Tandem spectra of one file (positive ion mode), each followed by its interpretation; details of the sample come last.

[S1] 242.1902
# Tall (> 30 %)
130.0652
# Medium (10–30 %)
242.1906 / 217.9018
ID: The ion is C17H24N+. Eluted at 325 s.
Structure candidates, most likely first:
27% 2-octylisoquinolin-2-ium, CCCCCCCC[n+]1ccc2ccccc2c1 as [M]+
3% 1-pentyl-2,3,4,9-tetrahydro-1H-carbazole, CCCCCC1CCCc2c1[nH]c1ccccc21 as [M+H]+
70% none of these
Peak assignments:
130.0652 = C9H8N+
242.1906 = C17H24N+ (precursor)

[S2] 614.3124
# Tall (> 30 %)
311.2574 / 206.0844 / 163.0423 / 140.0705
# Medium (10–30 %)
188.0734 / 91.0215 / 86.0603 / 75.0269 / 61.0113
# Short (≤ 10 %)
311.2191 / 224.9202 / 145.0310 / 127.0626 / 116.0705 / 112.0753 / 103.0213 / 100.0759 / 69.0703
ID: By mass alone: 140.0705 C7H10NO2+, 116.0705 C5H10NO2+, 100.0759 C5H10NO+, 86.0603 C4H8NO+, 69.0703 C5H9+. Eluted at 327 s.

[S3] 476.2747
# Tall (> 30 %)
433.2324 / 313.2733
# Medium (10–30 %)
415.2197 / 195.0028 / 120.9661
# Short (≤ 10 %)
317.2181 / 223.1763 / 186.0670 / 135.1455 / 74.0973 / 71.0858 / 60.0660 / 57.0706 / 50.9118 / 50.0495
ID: A weak lead: LPE 16:0, C21H44NO7P, [M+Na]+. Eluted at 334 s.
Peak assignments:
57.0706 = C4H9+
71.0858 = C5H11+
74.0973 = C4H12N+
195.0028 = C3H9NaO6P+
313.2733 = C19H37O3+
433.2324 = C19H39NaO7P+ (C2H5N lost)

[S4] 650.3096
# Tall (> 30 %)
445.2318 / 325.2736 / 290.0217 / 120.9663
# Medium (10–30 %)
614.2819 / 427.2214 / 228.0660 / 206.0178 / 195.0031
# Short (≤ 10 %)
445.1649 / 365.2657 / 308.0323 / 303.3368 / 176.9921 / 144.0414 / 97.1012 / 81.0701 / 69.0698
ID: By mass alone: 97.1012 C7H13+, 81.0701 C6H9+, 69.0698 C5H9+. Eluted at 335 s.

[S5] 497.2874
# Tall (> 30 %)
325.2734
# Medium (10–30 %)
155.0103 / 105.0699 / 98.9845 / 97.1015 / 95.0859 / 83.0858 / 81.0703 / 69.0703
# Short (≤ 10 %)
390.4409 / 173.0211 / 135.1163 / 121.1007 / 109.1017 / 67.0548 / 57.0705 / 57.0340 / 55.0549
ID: A weak lead: LPG 17:1, C23H45O9P, [M+H]+. Eluted at 338 s.
Peak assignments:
55.0549 = C4H7+
57.0340 = C3H5O+
57.0705 = C4H9+
67.0548 = C5H7+
69.0703 = C5H9+
81.0703 = C6H9+
83.0858 = C6H11+
95.0859 = C7H11+
97.1015 = C7H13+
98.9845 = H4O4P+
105.0699 = C8H9+
109.1017 = C8H13+
121.1007 = C9H13+
135.1163 = C10H15+
155.0103 = C3H8O5P+
173.0211 = C3H10O6P+
325.2734 = C20H37O3+

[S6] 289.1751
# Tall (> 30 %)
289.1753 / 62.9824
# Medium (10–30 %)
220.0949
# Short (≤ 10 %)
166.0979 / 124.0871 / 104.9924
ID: By mass alone: 166.0979 C8H12N3O+, 124.0871 C6H10N3+. Eluted at 341 s.

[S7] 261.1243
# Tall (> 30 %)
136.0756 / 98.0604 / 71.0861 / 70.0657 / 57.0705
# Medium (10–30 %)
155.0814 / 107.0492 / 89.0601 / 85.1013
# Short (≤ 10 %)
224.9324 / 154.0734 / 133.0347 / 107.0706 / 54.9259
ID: By mass alone: 155.0814 C7H11N2O2+, 136.0756 C8H10NO+, 107.0706 C4H11O3+, 107.0492 C7H7O+, 98.0604 C5H8NO+, 89.0601 C4H9O2+, 85.1013 C6H13+, 71.0861 C5H11+, 70.0657 C4H8N+. Commonly read as 136.0756 (tyrosine immonium), 89.0601 (polyethylene glycol unit), 70.0657 (proline immonium), though other structures fit. Eluted at 344 s.

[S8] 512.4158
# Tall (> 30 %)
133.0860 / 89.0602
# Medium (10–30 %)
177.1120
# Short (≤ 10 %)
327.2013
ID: [M+NH4]+ of C26H54O8; a weak lead is Dodecylheptaglycol, CCCCCCCCCCCCOCCOCCOCCOCCOCCOCCOCCO or something close to it. Likely class: Organooxygen compounds. Eluted at 354 s.
Structure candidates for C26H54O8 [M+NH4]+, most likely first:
68% Dodecylheptaglycol, CCCCCCCCCCCCOCCOCCOCCOCCOCCOCCOCCO
32% none of these
Peak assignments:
89.0602 = C4H9O2+
133.0860 = C6H13O3+
177.1120 = C8H17O4+
327.2013 = C14H31O8+

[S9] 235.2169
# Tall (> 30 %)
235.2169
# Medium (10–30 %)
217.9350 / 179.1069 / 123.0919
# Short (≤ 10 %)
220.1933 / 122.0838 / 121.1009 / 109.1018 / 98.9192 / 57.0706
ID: C15H27N2+; most likely C15H26N2 as [M+H]+. No structure assigned. Eluted at 367 s.
Peak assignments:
57.0706 = C4H9+
109.1018 = C8H13+
121.1009 = C9H13+
122.0838 = C7H10N2+•
123.0919 = C7H11N2+
220.1933 = C14H24N2+•
235.2169 = C15H27N2+ (precursor)

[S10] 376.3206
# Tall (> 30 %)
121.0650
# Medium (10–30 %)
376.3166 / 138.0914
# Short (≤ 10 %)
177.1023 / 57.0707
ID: Likely N-[2-(4-hydroxyphenyl)ethyl]hexadecanamide, CCCCCCCCCCCCCCCC(=O)NCCc1ccc(O)cc1 or a close isomer (C24H41NO2, [M+H]+). Eluted at 372 s.
Structure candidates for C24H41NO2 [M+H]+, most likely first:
48% N-[2-(4-hydroxyphenyl)ethyl]hexadecanamide, CCCCCCCCCCCCCCCC(=O)NCCc1ccc(O)cc1
52% none of these
Peak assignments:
57.0707 = C4H9+
121.0650 = C8H9O+
138.0914 = C8H12NO+

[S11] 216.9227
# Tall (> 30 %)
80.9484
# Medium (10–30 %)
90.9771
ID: Probably not a sample metabolite as such: salt cluster ion, C2H2O4ClNa4+. Eluted at 373 s.

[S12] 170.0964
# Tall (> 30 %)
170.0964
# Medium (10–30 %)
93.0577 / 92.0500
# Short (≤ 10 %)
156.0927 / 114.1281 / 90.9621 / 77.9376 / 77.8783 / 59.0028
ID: Tentative composition C12H12N+. This spectrum alone may not be enough to confirm it. Eluted at 468 s.
Peak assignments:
92.0500 = C6H6N+ (C6H6 lost)
93.0577 = C6H7N+•
170.0964 = C12H12N+ (precursor)

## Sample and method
Organism or sample type: Escherichia coli
Instrument: Q Exactive HF
Preparation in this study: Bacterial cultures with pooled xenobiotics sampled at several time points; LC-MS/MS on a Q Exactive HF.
Run details: method: Q Exactive HF; time: time point 7
Study: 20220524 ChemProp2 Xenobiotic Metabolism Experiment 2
